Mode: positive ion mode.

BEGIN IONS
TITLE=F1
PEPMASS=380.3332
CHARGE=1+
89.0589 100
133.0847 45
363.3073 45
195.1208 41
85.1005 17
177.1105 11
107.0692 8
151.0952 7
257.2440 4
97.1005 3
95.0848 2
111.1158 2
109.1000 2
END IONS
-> [M+NH4]+ of C20H42O5; probably 3,6,9,12-Tetraoxatetracosan-1-ol, CCCCCCCCCCCCOCCOCCOCCOCCO or a near isomer. Class: Organooxygen compounds. RT = 5.8 min.
Assigned peaks: m/z 85.1005 C6H13+; m/z 107.0692 C4H11O3+; m/z 151.0952 C6H15O4+; m/z 195.1208 C8H19O5+; m/z 363.3073 C20H43O5+ (loss of NH3)
Possible structures for C20H42O5 [M+NH4]+ (probability): 3,6,9,12-Tetraoxatetracosan-1-ol, CCCCCCCCCCCCOCCOCCOCCOCCO, p=0.83; 2-[2-[2-[2-(3-methylundecoxy)ethoxy]ethoxy]ethoxy]ethanol, CCCCCCCCC(C)CCOCCOCCOCCOCCO, p=0.06; something else, p=0.11

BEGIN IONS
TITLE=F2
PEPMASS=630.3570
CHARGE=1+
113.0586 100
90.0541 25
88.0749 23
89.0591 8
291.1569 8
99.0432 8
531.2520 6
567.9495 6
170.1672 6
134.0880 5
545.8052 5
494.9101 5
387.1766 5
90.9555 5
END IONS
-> Ion formula probably C35H52NO9+. Class: Benzene and substituted derivatives. A better scan would help confirm this. RT = 5.9 min.
Assigned peaks: m/z 99.0432 C5H7O2+; m/z 113.0586 C6H9O2+; m/z 291.1569 C17H23O4+; m/z 387.1766 C22H27O6+; m/z 531.2520 C29H39O9+ (loss of C6H13N)

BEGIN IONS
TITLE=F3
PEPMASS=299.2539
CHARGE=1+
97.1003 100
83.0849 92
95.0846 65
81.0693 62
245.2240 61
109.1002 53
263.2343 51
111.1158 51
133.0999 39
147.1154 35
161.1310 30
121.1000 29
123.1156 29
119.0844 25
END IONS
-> C18H35O3+; most likely C18H34O3 as [M+H]+. No structure assigned. RT = 5.9 min.
Assigned peaks: m/z 81.0693 C6H9+; m/z 83.0849 C6H11+; m/z 95.0846 C7H11+; m/z 97.1003 C7H13+; m/z 109.1002 C8H13+; m/z 111.1158 C8H15+; m/z 119.0844 C9H11+; m/z 121.1000 C9H13+; m/z 123.1156 C9H15+; m/z 133.0999 C10H13+; m/z 147.1154 C11H15+; m/z 161.1310 C12H17+; m/z 245.2240 C18H29+ (loss of 3 H2O); m/z 263.2343 C18H31O+ (loss of 2 H2O)
Possible structures for C18H34O3 [M+H]+ (probability): FA 18:1+1O, CCCCCCCCC1OC1CCCCCCCC(=O)O, p=0.31; 10-Oxooctadecanoic acid, CCCCCCCCC(=O)CCCCCCCCC(=O)O, p=0.05; 12-Oxooctadecanoic acid, CCCCCCC(=O)CCCCCCCCCCC(=O)O, p=0.04; something else, p=0.60

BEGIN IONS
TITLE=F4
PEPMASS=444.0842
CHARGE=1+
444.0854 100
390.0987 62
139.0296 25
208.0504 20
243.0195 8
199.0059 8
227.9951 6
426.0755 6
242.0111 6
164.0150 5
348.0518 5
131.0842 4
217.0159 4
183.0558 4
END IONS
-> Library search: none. No formula scored well. Fragments with one fitting formula: 131.0842 C10H11+. RT = 5.9 min

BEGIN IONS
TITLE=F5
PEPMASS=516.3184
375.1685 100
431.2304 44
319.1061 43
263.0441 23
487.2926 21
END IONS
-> Ion formula probably C32H42N3O3+. A better scan would help confirm this. RT = 5.8 min

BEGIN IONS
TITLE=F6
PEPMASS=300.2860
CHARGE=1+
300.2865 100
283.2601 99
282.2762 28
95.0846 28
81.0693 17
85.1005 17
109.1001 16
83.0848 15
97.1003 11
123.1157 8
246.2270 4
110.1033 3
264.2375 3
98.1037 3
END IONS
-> [M+H]+ of C18H37NO2; probably Palmitoylethanolamide, CCCCCCCCCCCCCCCC(=O)NCCO or a near isomer. Class: Organonitrogen compounds. RT = 5.9 min.
Assigned peaks: m/z 81.0693 C6H9+; m/z 83.0848 C6H11+; m/z 85.1005 C6H13+; m/z 95.0846 C7H11+; m/z 97.1003 C7H13+; m/z 109.1001 C8H13+; m/z 123.1157 C9H15+; m/z 282.2762 C18H36NO+ (loss of H2O); m/z 283.2601 C18H35O2+ (loss of NH3); m/z 300.2865 C18H38NO2+ (precursor)
Possible structures for C18H37NO2 [M+H]+ (probability): Palmitoylethanolamide, CCCCCCCCCCCCCCCC(=O)NCCO, p=0.76; 2-aminoethyl hexadecanoate, CCCCCCCCCCCCCCCC(=O)OCCN, p=0.04; something else, p=0.20

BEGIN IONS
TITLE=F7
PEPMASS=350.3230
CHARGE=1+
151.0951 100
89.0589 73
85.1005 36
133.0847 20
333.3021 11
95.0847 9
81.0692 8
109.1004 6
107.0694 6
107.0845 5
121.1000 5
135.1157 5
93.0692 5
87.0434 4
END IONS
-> Tentatively 2-[2-(2-tridecoxyethoxy)ethoxy]ethanol, CCCCCCCCCCCCCOCCOCCOCCO or a related isomer (C19H40O4, [M+NH4]+). Class: Organooxygen compounds. RT = 5.9 min.
Assigned peaks: m/z 81.0692 C6H9+; m/z 85.1005 C6H13+; m/z 87.0434 C4H7O2+; m/z 93.0692 C7H9+; m/z 95.0847 C7H11+; m/z 107.0694 C4H11O3+; m/z 107.0845 C8H11+; m/z 109.1004 C8H13+; m/z 121.1000 C9H13+; m/z 135.1157 C10H15+; m/z 151.0951 C6H15O4+
Possible structures for C19H40O4 [M+NH4]+ (probability): 2-[2-(2-tridecoxyethoxy)ethoxy]ethanol, CCCCCCCCCCCCCOCCOCCOCCO, p=0.57; something else, p=0.43

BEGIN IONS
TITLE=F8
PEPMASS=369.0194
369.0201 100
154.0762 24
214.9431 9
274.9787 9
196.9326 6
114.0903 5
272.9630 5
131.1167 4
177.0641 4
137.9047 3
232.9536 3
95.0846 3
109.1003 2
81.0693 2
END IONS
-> Likely inorganic or metal-containing ion. A better scan would help confirm this. RT = 5.9 min

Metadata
Sample origin: Homo sapiens
MS platform: Q Exactive
Preparation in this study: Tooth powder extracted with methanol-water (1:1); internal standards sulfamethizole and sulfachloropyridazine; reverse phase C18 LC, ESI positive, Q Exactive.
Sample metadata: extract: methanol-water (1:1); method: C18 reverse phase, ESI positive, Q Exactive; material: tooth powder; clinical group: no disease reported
Data set: phase2 1000 teeth
Keywords: Teeth, Stains
Accession: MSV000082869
